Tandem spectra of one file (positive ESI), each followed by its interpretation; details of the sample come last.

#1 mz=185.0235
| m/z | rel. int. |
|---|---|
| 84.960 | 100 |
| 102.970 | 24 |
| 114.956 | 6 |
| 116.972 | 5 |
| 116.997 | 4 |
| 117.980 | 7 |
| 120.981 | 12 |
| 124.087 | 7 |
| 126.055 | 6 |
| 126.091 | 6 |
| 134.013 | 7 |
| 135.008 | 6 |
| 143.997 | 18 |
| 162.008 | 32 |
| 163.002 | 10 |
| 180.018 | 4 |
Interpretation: Probably not a sample metabolite as such: calcium adduct ion, CaC5H9N2O3+. (p = 0.93). It comes off at 274 s.

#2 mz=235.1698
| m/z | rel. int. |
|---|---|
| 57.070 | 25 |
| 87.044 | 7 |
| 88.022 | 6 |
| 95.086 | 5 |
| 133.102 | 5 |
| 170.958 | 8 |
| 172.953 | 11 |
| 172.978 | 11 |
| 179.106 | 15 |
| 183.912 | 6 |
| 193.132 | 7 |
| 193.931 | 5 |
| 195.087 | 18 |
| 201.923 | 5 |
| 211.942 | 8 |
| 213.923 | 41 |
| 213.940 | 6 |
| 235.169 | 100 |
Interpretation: Ion C15H23O2+, likely [M+H]+ of C15H22O2; structure open. It comes off at 280 s.

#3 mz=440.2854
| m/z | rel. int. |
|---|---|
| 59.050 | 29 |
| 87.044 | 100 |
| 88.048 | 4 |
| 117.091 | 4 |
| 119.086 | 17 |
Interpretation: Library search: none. Candidate ion formulas, none certain: C20H42NO9+ (score 0.39, explains 87%). Fragments with one fitting formula: 87.044 C4H7O2+, 59.050 C3H7O+. It comes off at 287 s.

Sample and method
MS platform: Q Exactive
Study design: Data set from a Q Exactive LC-MS/MS study of a cyclic peptide natural product, 94NPD2, which is similar to veraguamides. The runs include the sample, related fraction, blanks and a standard mix; no comparison between biological conditions is designed.
Method: Q Exactive, Vanquish, DDA, positive mode
Run type: blank
Study: cyclic peptide 94NPD2 - positive mode
